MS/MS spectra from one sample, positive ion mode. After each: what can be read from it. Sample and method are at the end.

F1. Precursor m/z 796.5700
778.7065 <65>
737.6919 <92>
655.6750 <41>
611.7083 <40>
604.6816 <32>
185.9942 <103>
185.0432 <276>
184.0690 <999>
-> Tentative composition C48H78NO8+. Much of the strong signal is not assigned to this ion. Observed at 3207 s.

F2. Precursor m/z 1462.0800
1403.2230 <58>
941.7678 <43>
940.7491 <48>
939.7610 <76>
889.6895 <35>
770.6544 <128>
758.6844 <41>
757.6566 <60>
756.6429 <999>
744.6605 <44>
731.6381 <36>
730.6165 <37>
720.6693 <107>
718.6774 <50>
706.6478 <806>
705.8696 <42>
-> Tentative composition C78H156N2NaO16P2+. This ion alone may not settle the call. Much of the strong signal is not assigned to this ion. Observed at 3177 s.

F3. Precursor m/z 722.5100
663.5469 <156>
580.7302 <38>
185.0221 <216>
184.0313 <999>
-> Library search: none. Formula candidates: C41H73NO7P+, score 0.17. Observed at 3573 s.

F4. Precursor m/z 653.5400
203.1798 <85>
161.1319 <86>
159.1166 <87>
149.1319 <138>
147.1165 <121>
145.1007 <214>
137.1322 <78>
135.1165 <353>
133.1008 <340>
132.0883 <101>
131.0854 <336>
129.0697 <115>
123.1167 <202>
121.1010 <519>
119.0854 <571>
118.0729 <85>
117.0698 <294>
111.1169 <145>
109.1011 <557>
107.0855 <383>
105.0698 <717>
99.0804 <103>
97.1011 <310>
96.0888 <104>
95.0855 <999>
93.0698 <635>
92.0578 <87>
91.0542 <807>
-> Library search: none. Formula candidates: C39H73O7+, score 0.10. Small ions: 111.1169 C8H15+, 97.1011 C7H13+. Observed at 3106 s.

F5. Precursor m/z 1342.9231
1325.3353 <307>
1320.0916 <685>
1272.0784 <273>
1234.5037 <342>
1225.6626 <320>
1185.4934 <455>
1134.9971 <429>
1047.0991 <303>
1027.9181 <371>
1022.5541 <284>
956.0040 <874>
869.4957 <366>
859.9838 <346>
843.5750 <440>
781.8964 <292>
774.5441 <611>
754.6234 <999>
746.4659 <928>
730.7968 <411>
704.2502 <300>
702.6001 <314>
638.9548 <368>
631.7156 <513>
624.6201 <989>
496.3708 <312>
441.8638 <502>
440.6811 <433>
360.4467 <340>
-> The ion is C84H130NO8P2+. This ion alone may not settle the call. Much of the strong signal is not assigned to this ion. Observed at 3577 s.

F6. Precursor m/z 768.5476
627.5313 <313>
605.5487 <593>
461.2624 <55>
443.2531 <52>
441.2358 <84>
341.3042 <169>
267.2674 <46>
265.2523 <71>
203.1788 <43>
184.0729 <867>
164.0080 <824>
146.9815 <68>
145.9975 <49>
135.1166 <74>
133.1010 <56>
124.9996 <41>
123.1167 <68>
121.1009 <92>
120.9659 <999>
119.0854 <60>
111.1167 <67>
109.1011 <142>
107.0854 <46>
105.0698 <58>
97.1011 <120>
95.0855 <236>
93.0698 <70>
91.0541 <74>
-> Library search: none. Formula: undetermined. Losses from the precursor: C2H8NO4P to 627.5313. Small ions: 111.1167 C8H15+, 97.1011 C7H13+. Observed at 3615 s.

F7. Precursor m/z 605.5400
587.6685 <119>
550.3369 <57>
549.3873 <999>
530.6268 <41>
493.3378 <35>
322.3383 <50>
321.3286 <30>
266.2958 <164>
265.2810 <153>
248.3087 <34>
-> Tentative composition C39H71O4+. The selected precursor is its M+2 isotope peak. Observed at 3107 s.

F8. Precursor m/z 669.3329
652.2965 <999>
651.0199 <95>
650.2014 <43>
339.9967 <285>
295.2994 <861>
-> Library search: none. Formula candidates: C30H53O16+, score 0.17. Observed at 3447 s.

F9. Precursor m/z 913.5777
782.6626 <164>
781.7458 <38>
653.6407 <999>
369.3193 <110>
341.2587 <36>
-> The ion is C49H86O13P+. This scan alone may not settle the call. Much of the strong signal is not assigned to this ion. Observed at 3156 s.

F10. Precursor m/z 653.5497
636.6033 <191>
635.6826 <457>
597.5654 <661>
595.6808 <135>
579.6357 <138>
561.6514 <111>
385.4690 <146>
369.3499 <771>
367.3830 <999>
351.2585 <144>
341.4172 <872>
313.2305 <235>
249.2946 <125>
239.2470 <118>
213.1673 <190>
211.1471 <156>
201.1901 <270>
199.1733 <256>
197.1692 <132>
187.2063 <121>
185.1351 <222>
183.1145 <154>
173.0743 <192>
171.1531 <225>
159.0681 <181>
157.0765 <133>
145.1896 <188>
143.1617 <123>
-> The ion is C43H73O4+. This scan alone may not settle the call. Observed at 3165 s.

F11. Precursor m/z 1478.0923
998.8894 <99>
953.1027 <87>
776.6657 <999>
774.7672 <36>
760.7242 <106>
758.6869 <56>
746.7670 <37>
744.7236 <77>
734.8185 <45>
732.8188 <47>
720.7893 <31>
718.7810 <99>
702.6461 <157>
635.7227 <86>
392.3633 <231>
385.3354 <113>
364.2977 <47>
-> The ion is C82H156N2NaO14P2+. This ion alone may not settle the call. Much of the strong signal is not assigned to this ion. Observed at 3537 s.

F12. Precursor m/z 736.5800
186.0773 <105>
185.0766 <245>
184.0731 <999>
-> Tentatively the lipid PC O-32:0;O (C40H82NO8P, [M+H]+). (p = 0.83). Observed at 3382 s.
Peak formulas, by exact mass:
  184.0731 = C5H15NO4P+

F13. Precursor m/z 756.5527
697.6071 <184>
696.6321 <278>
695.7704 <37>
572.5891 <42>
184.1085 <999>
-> Tentative composition C42H79NO8P+. (p = 0.59). Observed at 3220 s.
Peak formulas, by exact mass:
  184.1085 = C6H19NO3P+

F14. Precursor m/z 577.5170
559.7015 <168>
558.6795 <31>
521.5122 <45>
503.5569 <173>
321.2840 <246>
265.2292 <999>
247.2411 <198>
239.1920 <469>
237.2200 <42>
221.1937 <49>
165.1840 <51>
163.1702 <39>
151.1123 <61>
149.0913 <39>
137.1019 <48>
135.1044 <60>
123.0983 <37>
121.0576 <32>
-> The ion is C37H69O4+. This scan alone may not settle the call. Observed at 3432 s.

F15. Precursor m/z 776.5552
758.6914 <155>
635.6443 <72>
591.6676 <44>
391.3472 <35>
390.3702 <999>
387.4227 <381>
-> Tentative composition C45H79NO7P+. This scan alone may not settle the call. (p = 0.87). Observed at 3441 s.
Peak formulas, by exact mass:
  390.3702 = C26H48NO+

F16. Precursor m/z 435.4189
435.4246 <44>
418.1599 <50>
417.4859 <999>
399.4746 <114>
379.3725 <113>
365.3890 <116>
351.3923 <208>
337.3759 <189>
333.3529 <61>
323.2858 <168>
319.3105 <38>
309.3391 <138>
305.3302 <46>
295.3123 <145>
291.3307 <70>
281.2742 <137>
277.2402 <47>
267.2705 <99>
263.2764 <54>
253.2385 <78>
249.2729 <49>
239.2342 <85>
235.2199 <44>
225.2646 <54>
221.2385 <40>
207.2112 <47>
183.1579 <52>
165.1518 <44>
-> The ion is C29H55O2+. This scan alone may not settle the call. Much of the strong signal is not assigned to this ion. Observed at 3233 s.

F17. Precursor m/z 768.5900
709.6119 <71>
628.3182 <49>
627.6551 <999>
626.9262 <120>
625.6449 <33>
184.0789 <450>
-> Tentative composition C44H83NO7P+. Much of the strong signal is not assigned to this ion. Observed at 3388 s.

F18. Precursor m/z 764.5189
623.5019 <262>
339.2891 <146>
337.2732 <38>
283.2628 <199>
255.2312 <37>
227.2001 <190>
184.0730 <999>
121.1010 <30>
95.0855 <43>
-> Tentative composition C41H76NNaO8P+. This ion alone may not settle the call. (p = 0.67). Observed at 3236 s.
Peak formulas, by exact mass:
  283.2628 = C18H35O2+
  227.2001 = C14H27O2+
  95.0855 = C7H11+

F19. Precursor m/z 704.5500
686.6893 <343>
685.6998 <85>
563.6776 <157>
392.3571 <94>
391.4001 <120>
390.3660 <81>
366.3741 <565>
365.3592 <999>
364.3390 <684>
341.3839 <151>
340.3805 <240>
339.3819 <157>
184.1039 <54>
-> Tentative composition C39H77NO7P+. The selected precursor is its M+2 isotope peak. Observed at 3533 s.

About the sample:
Source: Homo sapiens
Mass spectrometer: LTQ Orbitrap Velos
Study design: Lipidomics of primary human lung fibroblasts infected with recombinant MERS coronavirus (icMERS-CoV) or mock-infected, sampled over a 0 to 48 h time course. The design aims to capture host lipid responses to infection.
Sample: treatment: icMERS-CoV infection; method: lipidomics LC-MS/MS, HSST3 column, positive mode; material: primary lung fibroblasts; time: 24 h
Study: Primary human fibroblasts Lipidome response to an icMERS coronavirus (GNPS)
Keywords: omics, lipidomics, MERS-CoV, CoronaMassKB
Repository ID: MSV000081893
